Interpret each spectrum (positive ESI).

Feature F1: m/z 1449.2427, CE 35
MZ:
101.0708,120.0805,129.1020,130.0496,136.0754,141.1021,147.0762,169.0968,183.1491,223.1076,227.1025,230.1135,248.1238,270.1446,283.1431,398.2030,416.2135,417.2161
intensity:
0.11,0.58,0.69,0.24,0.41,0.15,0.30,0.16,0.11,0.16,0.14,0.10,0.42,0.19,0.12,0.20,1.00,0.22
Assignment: Not annotated. The spectrum may be mixed. RT 496 s.

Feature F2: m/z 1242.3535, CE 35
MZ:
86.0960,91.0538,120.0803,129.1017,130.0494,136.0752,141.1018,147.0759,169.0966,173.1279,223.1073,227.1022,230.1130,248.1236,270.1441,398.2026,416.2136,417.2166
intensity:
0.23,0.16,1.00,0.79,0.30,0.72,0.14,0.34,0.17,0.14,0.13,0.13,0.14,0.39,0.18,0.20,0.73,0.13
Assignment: No annotation. The spectrum may be mixed. RT 496 s.

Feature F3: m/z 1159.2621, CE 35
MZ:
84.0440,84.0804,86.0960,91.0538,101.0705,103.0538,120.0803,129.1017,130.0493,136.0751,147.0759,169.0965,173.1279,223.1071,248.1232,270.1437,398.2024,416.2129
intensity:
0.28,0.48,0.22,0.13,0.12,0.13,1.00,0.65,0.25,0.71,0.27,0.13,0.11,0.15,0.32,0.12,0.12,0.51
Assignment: Not annotated. The spectrum may be mixed. RT 494 s.

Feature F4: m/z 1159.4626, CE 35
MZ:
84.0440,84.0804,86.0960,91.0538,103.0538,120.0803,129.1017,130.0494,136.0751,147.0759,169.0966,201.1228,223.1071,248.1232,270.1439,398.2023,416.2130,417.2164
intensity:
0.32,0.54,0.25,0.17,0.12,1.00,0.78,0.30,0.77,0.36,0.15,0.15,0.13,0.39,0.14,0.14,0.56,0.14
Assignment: Not annotated. The spectrum may be mixed. RT 496 s.

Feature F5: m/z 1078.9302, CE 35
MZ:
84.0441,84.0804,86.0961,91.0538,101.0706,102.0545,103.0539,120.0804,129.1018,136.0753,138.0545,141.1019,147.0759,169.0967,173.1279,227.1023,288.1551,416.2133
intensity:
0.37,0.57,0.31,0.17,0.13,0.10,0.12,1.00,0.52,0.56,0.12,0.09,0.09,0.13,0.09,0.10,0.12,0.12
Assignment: No annotation. The spectrum may be mixed. RT 494 s.

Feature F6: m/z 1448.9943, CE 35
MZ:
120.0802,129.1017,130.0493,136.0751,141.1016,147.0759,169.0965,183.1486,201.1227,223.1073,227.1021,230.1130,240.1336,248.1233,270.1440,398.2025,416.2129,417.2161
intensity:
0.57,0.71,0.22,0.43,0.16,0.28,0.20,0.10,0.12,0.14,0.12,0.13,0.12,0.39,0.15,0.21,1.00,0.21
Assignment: Unassigned. RT 494 s.

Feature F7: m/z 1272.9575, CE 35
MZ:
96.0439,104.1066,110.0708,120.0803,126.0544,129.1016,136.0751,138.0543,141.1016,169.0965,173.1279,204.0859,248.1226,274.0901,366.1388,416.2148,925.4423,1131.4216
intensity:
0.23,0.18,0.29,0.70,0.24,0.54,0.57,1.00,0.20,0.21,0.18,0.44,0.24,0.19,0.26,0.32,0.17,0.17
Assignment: Not annotated. RT 496 s.

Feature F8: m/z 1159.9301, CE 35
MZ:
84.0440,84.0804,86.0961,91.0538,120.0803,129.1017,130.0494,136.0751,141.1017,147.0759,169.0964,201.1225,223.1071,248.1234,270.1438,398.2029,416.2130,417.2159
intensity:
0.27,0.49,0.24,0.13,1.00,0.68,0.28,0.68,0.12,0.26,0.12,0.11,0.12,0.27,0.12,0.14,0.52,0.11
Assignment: Not annotated. RT 492 s.

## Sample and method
Source: Homo sapiens
Instrument: Thermo Orbitrap Fusion Lumos Tribrid
Time: day 28 after CAR T infusion
Clinical group: leukemia, short-term responder to CD19 CAR T therapy
Treatment: CD19 CAR T cell therapy
Method: reversed-phase positive
Material: bone marrow serum
Run details: sample source: Bone marrow serum
Dataset: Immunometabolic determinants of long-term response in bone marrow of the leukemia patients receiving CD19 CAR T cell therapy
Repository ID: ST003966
